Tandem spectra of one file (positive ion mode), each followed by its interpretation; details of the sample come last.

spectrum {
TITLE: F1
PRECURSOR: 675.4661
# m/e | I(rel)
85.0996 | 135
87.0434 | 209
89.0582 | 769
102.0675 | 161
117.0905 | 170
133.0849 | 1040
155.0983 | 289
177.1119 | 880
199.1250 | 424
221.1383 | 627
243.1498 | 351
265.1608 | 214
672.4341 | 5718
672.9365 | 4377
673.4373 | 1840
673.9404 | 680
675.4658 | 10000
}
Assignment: Best ion formula, uncertain: C34H68NaO11+. Some main peaks are unassigned, so the spectrum may be mixed. Elutes at 7.4 min.

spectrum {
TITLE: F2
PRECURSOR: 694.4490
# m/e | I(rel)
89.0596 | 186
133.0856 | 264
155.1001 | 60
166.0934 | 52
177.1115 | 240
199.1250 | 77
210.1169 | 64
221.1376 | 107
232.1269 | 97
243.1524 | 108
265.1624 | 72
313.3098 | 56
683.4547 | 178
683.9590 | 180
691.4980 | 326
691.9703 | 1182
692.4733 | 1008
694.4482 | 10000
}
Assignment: By mass alone: 133.0856 C6H13O3+, 89.0596 C4H9O2+. Often a marker: 133.0856 (polyethylene glycol unit), 89.0596 (polyethylene glycol unit); isomers are possible. Elutes at 7.4 min.

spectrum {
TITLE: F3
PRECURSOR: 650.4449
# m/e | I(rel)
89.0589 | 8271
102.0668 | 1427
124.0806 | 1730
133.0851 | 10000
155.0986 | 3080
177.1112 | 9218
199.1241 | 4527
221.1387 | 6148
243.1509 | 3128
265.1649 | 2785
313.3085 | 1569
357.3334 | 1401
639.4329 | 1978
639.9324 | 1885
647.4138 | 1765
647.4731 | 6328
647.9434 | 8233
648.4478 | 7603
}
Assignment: By mass alone: 89.0589 C4H9O2+. Often a marker: 89.0589 (polyethylene glycol unit); isomers are possible. Elutes at 7.4 min.

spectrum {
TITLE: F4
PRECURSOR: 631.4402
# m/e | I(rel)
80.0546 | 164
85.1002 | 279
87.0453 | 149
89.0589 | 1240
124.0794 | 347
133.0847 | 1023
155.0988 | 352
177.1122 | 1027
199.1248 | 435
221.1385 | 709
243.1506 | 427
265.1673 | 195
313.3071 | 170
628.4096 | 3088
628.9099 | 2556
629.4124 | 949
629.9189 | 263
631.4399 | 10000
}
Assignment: Best ion formula, uncertain: C32H64NaO10+. Elutes at 7.4 min.

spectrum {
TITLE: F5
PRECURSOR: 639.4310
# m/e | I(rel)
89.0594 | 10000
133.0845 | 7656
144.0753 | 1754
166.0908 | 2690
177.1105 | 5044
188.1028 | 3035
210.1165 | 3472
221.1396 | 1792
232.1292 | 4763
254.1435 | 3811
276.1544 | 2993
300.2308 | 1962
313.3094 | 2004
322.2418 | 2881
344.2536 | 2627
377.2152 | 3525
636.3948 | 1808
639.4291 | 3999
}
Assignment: By mass alone: 89.0594 C4H9O2+. Often a marker: 89.0594 (polyethylene glycol unit); isomers are possible. Elutes at 7.4 min.

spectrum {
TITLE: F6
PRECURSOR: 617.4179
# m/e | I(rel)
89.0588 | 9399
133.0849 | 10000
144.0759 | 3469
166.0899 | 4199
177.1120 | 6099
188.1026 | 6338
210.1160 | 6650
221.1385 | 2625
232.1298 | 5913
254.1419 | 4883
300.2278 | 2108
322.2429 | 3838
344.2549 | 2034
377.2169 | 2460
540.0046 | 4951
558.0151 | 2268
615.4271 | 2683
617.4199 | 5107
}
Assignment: By mass alone: 144.0759 C5H10N3O2+, 89.0588 C4H9O2+. Often a marker: 89.0588 (polyethylene glycol unit); isomers are possible. Elutes at 7.4 min.

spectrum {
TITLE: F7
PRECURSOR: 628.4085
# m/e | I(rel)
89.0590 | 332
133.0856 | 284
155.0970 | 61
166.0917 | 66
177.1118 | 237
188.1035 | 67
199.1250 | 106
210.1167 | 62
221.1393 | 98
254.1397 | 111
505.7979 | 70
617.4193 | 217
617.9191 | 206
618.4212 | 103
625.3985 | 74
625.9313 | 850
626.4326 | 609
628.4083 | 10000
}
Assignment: Best ion formula, uncertain: C30H62NO10S+. A better scan would help confirm this. Elutes at 7.4 min.

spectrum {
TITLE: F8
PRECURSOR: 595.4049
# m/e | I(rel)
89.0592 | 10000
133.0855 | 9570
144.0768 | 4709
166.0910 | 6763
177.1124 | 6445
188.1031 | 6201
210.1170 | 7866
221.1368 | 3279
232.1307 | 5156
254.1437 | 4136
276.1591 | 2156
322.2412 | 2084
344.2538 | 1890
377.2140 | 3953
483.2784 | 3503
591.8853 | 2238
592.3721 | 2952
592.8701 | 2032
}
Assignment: By mass alone: 133.0855 C6H13O3+, 89.0592 C4H9O2+. Often a marker: 133.0855 (polyethylene glycol unit), 89.0592 (polyethylene glycol unit); isomers are possible. Elutes at 7.5 min.

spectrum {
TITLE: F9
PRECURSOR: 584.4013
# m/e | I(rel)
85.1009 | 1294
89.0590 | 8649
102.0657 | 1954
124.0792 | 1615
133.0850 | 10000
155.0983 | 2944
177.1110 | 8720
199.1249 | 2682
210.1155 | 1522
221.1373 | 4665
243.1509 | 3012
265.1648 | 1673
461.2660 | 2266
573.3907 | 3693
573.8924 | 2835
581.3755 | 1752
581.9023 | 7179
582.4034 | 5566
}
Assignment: By mass alone: 102.0657 C3H8N3O+, 89.0590 C4H9O2+, 85.1009 C6H13+. Often a marker: 89.0590 (polyethylene glycol unit); isomers are possible. Elutes at 7.5 min.

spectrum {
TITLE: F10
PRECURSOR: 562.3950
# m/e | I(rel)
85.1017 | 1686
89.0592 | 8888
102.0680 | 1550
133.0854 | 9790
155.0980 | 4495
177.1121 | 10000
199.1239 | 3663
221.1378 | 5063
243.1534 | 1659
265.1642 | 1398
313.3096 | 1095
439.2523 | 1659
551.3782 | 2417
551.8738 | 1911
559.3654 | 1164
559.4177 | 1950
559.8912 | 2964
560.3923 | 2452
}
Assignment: By mass alone: 89.0592 C4H9O2+, 85.1017 C6H13+. Often a marker: 89.0592 (polyethylene glycol unit); isomers are possible. Elutes at 7.5 min.

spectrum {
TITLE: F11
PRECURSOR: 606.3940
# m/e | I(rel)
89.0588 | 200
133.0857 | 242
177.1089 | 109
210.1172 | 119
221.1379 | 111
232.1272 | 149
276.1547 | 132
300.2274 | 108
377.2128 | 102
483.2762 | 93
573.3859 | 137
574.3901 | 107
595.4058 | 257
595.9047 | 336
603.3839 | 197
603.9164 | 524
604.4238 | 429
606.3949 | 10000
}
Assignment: By mass alone: 133.0857 C6H13O3+. Often a marker: 133.0857 (polyethylene glycol unit); isomers are possible. Elutes at 7.5 min.

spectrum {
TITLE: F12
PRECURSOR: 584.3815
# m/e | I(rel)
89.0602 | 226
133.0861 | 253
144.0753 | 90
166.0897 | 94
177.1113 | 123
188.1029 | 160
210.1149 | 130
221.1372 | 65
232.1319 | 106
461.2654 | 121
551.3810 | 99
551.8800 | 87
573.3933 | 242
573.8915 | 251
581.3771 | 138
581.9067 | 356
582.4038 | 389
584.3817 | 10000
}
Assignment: By mass alone: 133.0861 C6H13O3+, 89.0602 C4H9O2+. Often a marker: 133.0861 (polyethylene glycol unit), 89.0602 (polyethylene glycol unit); isomers are possible. Elutes at 7.5 min.

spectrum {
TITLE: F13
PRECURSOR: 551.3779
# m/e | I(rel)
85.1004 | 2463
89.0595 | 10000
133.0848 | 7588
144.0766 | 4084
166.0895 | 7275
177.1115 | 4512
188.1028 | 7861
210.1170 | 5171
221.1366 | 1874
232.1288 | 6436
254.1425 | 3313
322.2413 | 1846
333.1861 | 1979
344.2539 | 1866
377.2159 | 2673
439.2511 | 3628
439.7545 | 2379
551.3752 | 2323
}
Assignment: By mass alone: 144.0766 C5H10N3O2+, 89.0595 C4H9O2+, 85.1004 C6H13+. Often a marker: 89.0595 (polyethylene glycol unit); isomers are possible. Elutes at 7.5 min.

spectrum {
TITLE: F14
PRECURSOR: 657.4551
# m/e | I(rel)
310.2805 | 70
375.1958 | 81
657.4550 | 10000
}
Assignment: Best ion formula, uncertain: C34H66NaO10+. A better scan would help confirm this. Elutes at 7.5 min.

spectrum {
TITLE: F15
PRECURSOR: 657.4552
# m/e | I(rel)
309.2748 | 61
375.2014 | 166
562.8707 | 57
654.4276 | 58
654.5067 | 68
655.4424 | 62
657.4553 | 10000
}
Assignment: Best ion formula, uncertain: C34H66NaO10+. A better scan would help confirm this. Elutes at 7.5 min.
